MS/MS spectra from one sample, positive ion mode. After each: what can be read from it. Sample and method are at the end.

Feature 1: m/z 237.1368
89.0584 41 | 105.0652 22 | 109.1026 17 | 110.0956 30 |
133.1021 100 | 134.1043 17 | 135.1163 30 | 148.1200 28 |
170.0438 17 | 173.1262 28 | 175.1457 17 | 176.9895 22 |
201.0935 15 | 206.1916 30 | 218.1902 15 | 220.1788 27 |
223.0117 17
Small ions: 135.1163 C10H15+, 110.0956 C7H12N+, 105.0652 C3H9N2O2+. tR 1.7 min.

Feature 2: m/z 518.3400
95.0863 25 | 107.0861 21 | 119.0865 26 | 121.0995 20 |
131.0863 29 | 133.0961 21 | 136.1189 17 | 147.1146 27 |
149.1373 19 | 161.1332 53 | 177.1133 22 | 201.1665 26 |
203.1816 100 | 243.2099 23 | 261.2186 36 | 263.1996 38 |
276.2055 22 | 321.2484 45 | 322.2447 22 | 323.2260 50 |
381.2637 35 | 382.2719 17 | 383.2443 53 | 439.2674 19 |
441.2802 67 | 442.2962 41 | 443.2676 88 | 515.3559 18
Small ions: 131.0863 C10H11+, 107.0861 C8H11+, 95.0863 C7H11+. tR 5.8 min.

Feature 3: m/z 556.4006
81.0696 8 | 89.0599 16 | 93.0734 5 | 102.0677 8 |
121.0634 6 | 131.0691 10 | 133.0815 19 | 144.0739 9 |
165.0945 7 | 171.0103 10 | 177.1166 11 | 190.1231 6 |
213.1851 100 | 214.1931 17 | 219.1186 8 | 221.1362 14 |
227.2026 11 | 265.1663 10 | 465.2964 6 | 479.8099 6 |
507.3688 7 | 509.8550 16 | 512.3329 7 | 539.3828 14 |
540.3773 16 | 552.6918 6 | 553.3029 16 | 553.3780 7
Small ions: 89.0599 C4H9O2+, 81.0696 C6H9+. Possible markers: 89.0599 (polyethylene glycol unit). tR 6.0 min.

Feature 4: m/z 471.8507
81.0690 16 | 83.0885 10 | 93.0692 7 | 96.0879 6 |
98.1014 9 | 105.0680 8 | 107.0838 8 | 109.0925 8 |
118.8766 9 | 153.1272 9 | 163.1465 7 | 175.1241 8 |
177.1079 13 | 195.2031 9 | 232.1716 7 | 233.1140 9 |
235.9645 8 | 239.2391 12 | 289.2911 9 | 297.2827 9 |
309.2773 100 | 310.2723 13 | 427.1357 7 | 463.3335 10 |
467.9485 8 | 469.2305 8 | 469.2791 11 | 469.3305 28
Small ions: 93.0692 C7H9+, 81.0690 C6H9+. tR 7.8 min.

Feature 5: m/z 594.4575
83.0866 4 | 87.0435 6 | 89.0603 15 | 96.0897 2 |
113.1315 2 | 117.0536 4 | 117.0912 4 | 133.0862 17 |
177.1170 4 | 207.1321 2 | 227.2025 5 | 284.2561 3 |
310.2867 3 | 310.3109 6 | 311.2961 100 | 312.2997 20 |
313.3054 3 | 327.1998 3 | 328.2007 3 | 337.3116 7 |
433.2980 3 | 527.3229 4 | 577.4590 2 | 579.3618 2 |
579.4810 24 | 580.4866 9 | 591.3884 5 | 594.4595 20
Small ions: 89.0603 C4H9O2+, 87.0435 C4H7O2+. tR 8.5 min.

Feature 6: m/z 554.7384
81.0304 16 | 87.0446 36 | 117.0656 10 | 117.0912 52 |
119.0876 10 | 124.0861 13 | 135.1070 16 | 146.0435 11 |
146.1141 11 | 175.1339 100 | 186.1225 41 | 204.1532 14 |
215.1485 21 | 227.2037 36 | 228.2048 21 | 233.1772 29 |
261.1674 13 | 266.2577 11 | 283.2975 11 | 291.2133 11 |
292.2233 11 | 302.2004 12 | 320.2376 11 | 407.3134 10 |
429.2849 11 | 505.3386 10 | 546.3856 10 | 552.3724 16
Small ions: 124.0861 C6H10N3+, 117.0912 C6H13O2+, 117.0656 C4H9N2O2+, 87.0446 C4H7O2+. tR 9.1 min.

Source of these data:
Source: Homo sapiens
Mass spectrometer: maXis
Study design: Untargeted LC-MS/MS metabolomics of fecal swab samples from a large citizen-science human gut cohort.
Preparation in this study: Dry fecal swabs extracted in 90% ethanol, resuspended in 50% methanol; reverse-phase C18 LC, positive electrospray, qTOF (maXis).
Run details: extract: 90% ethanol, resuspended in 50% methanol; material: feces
Project: AmericanGut3K dataset
Accession: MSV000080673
